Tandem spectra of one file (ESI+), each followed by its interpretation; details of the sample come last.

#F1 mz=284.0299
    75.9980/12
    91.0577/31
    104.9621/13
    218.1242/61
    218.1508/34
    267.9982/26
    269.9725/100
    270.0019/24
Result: Reads as inorganic or metal-containing ion. A better scan would help confirm this. RT = 0.1 min

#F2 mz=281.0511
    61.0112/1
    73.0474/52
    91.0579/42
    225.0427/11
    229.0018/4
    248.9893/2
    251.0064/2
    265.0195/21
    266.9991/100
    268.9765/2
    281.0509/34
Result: Reads as siloxane background ion. RT = 0.1 min

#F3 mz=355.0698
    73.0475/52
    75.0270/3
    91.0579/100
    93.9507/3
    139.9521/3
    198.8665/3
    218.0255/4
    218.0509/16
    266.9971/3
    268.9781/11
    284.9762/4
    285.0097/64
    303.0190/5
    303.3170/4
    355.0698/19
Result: Reads as siloxane background ion. RT = 0.1 min

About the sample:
Acquired on: Q Exactive
Run type: blank
Method: LC-MS/MS positive mode, Q Exactive
Dataset: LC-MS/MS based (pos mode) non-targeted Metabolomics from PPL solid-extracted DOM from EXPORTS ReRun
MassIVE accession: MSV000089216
